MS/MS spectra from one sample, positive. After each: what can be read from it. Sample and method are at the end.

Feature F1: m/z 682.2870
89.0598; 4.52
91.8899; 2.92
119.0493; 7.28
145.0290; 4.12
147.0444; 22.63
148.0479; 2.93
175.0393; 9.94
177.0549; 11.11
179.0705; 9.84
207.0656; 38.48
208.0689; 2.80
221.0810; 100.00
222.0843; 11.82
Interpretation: Tentative composition C36H44NO12+. Another ion of the same compound would help confirm this. Observed at 3.3 min.
Peaks: 89.0598 = C4H9O2+ | 119.0493 = C8H7O+ | 145.0290 = C9H5O2+ | 147.0444 = C9H7O2+ | 175.0393 = C10H7O3+ | 177.0549 = C10H9O3+ | 179.0705 = C10H11O3+ | 207.0656 = C11H11O4+ | 221.0810 = C12H13O4+

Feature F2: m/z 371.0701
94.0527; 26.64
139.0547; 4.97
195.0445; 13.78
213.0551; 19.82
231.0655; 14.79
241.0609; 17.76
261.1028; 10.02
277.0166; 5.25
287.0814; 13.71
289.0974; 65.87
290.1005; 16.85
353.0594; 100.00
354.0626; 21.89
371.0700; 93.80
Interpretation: Formula candidates: C18H15N2O5S+ (score 0.84, explains 83%). The first would be C18H14N2O5S as [M+H]+. Under C18H15N2O5S+: peaks explained: 353.0594 C18H13N2O4S+, 289.0974 C18H13N2O2+, 287.0814 C18H11N2O2+, 277.0166 C13H9O5S+, 261.1028 C17H13N2O+, 241.0609 C13H9N2O3+, 231.0655 C13H11O4+. Precursor loses H2O to 353.0594. Observed at 3.4 min.

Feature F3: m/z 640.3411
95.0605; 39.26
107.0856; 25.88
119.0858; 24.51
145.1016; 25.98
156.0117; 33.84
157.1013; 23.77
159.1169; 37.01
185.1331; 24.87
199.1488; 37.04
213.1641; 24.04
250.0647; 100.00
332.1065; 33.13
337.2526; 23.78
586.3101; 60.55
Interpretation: Precursor loses 3 H2O to 586.3101. By mass alone: 159.1169 C12H15+, 157.1013 C12H13+, 145.1016 C11H13+, 119.0858 C9H11+, 107.0856 C8H11+, 95.0605 C5H7N2+. Observed at 4.4 min.

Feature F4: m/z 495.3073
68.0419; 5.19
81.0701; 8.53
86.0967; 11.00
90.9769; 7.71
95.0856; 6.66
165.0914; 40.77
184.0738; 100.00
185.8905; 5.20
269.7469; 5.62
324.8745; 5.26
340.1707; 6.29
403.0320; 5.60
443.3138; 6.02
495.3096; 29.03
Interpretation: Formula candidates: C26H43N2O7+ (score 0.34, explains 48%). By mass alone: 95.0856 C7H11+, 86.0967 C5H12N+, 81.0701 C6H9+. Observed at 5.2 min.

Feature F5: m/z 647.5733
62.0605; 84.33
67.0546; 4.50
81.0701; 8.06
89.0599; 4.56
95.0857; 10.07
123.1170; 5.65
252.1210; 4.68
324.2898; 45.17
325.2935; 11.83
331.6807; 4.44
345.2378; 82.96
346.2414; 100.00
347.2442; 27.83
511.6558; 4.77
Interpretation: Tentative composition C40H75N2O4+. Observed at 5.9 min.

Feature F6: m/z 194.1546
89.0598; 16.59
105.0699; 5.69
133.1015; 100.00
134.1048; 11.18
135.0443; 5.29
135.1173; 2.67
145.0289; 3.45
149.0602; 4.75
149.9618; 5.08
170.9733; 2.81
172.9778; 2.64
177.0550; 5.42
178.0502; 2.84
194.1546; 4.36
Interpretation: Tentative composition C12H20NO+. Observed at 2.7 min.
Peaks: 105.0699 = C8H9+ | 133.1015 = C10H13+ | 194.1546 = C12H20NO+ precursor

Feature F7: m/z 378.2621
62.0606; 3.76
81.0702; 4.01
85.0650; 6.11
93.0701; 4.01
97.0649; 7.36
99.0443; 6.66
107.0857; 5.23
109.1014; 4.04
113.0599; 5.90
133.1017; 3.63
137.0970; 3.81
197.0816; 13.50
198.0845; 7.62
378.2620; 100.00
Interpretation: By mass alone: 133.1017 C10H13+, 113.0599 C6H9O2+, 109.1014 C8H13+, 107.0857 C8H11+, 99.0443 C5H7O2+, 97.0649 C6H9O+, 93.0701 C7H9+, 85.0650 C5H9O+, 81.0702 C6H9+, 62.0606 C2H8NO+. Observed at 5.0 min.

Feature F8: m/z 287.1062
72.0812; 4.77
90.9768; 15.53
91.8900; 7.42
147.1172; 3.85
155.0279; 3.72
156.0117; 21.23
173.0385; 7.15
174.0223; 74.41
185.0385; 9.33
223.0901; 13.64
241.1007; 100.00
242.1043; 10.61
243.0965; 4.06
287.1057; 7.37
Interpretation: Formula candidates: C12H19N2O4S+ (score 0.89, explains 73%). The first would be C12H18N2O4S as [M+H]+. Under C12H19N2O4S+: assigned ions: 241.1007 C11H17N2O2S+, 223.0901 C11H15N2OS+, 185.0385 C7H9N2O2S+, 174.0223 C6H8NO3S+, 173.0385 C6H9N2O2S+, 156.0117 C6H6NO2S+, 72.0812 C4H10N+. Precursor loses CH2O2 to 241.1007, CH2O2 + H2O to 223.0901. Observed at 3.2 min.

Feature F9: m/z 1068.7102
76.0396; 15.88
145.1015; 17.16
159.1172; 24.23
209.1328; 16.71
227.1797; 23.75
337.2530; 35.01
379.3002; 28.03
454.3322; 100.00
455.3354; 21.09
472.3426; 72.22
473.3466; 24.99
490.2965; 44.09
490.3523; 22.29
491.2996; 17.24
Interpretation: By mass alone: 159.1172 C12H15+, 145.1015 C11H13+, 76.0396 C2H6NO2+. Observed at 4.5 min.

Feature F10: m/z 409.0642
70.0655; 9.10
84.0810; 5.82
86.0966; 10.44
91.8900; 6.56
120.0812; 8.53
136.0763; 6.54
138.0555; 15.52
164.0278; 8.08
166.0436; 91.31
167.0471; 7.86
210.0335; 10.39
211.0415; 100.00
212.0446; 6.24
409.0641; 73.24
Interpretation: By mass alone: 138.0555 C7H8NO2+, 136.0763 C8H10NO+, 120.0812 C8H10N+, 86.0966 C5H12N+, 84.0810 C5H10N+, 70.0655 C4H8N+. Observed at 2.8 min.

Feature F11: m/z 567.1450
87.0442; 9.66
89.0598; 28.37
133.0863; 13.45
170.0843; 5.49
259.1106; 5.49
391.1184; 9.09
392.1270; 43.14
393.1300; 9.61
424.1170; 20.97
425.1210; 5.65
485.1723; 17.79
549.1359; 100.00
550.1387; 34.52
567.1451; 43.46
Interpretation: Precursor loses H2O to 549.1359. By mass alone: 133.0863 C6H13O3+, 89.0598 C4H9O2+, 87.0442 C4H7O2+. Possible markers: 89.0598 (polyethylene glycol unit). Observed at 3.2 min.

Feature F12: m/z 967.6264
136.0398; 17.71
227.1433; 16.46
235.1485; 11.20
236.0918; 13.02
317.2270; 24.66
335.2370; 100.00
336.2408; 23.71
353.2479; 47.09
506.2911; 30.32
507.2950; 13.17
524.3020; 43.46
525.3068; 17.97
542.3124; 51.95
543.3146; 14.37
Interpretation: No annotation. Observed at 4.3 min.

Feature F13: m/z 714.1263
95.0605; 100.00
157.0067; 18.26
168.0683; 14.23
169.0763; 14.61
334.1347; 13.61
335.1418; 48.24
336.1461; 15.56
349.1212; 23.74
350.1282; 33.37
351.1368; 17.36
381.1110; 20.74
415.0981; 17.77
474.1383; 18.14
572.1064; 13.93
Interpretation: By mass alone: 95.0605 C5H7N2+. Observed at 3.9 min.

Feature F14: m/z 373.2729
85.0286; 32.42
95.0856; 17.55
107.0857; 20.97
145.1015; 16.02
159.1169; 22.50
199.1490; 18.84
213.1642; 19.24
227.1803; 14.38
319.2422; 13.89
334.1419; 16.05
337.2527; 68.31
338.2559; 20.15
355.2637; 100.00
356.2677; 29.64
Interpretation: Ion formula C24H37O3+; adduct and structure open. Likely class: Steroids and steroid derivatives. This scan alone may not settle the call. Observed at 5.0 min.
Peaks: 85.0286 = C4H5O2+ | 95.0856 = C7H11+ | 107.0857 = C8H11+ | 145.1015 = C11H13+ | 159.1169 = C12H15+ | 199.1490 = C15H19+ | 213.1642 = C16H21+ | 227.1803 = C17H23+ | 319.2422 = C24H31+ | 337.2527 = C24H33O+ | 355.2637 = C24H35O2+

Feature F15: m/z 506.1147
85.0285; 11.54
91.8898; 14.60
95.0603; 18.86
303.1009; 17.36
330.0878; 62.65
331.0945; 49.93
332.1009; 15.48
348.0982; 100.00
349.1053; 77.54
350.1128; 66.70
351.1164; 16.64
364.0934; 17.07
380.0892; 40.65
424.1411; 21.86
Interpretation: By mass alone: 95.0603 C5H7N2+, 85.0285 C4H5O2+. Observed at 3.5 min.

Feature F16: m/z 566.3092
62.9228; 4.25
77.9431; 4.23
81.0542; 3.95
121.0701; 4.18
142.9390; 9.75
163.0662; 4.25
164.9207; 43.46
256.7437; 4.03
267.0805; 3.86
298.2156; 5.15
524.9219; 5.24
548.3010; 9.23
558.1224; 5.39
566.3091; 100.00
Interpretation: Ion formula C31H45NNaO7+; adduct and structure open. Another ion of the same compound would help confirm this. Observed at 4.6 min.

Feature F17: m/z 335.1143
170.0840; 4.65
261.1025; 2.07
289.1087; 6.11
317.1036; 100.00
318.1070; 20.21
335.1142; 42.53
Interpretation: C18H15N4O3+; most likely C18H14N4O3 as [M+H]+. No structure assigned. Observed at 3.0 min.
Peaks: 289.1087 = C17H13N4O+ | 317.1036 = C18H13N4O2+ | 335.1142 = C18H15N4O3+ precursor
Chance of each structure for C18H14N4O3 [M+H]+: N=c1ccccn1-c1ccc(N=Nc2ccc(O)c(C(=O)O)c2)cc1 (41%) | something else (59%)

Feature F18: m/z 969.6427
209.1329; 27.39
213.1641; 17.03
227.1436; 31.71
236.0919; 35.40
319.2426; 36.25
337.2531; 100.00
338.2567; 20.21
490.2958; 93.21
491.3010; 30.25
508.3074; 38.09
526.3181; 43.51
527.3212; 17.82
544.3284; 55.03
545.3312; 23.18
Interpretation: No annotation. Observed at 4.5 min.

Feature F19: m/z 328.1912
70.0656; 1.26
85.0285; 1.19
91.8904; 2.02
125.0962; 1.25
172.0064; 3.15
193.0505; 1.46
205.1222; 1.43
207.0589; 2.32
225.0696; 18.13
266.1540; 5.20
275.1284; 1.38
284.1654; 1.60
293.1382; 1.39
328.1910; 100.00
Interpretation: By mass alone: 125.0962 C8H13O+, 85.0285 C4H5O2+, 70.0656 C4H8N+. Observed at 3.1 min.

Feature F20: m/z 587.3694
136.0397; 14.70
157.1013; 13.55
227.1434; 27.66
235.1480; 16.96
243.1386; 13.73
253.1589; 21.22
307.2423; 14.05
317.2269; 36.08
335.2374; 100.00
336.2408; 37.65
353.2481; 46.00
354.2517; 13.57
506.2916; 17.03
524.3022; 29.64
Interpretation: Tentative composition C33H51N2O7+. Observed at 4.2 min.
Peaks: 136.0397 = C7H6NO2+ | 157.1013 = C12H13+ | 227.1434 = C16H19O+ | 235.1480 = C18H19+ | 243.1386 = C16H19O2+ | 253.1589 = C18H21O+ | 307.2423 = C23H31+ | 317.2269 = C24H29+ | 335.2374 = C24H31O+ | 353.2481 = C24H33O2+ | 506.2916 = C31H40NO5+ | 524.3022 = C31H42NO6+

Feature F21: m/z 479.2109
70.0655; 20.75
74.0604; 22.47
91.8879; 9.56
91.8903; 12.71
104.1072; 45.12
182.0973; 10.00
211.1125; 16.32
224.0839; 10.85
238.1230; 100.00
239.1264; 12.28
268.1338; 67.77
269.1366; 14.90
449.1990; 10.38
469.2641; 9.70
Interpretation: C28H32ClN2O3+; most likely C28H31ClN2O3 as [M+H]+. No structure assigned. Likely class: Benzene and substituted derivatives. This scan alone may not settle the call. Observed at 3.6 min.
Peaks: 70.0655 = C4H8N+ | 74.0604 = C3H8NO+ | 104.1072 = C5H14NO+ | 182.0973 = C13H12N+ | 211.1125 = C15H15O+ | 224.0839 = C12H15ClNO+ | 238.1230 = C16H16NO+ | 268.1338 = C17H18NO2+ | 449.1990 = C27H30ClN2O2+

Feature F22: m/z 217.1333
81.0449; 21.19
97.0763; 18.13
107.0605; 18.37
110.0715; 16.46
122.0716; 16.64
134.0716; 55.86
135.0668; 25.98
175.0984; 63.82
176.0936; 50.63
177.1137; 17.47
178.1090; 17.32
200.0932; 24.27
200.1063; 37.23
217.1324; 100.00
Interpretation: Precursor loses NH3 to 200.1063. By mass alone: 107.0605 C6H7N2+, 97.0763 C5H9N2+, 81.0449 C4H5N2+. Observed at 7.8 min.

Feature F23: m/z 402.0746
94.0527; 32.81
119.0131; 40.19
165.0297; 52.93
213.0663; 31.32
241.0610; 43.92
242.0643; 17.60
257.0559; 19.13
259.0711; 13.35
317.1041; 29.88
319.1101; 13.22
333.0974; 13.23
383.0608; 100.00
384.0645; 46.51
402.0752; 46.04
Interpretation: Likely metal adduct ion. Observed at 3.8 min.

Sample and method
Sample origin: Homo sapiens
Acquired on: Q Exactive
Preparation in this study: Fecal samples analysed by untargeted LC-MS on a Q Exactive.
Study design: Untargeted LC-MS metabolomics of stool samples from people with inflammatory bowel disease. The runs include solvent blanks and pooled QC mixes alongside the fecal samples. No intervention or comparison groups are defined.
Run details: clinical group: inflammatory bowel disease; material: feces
Data set: IBD Stool Samples Metabolomics
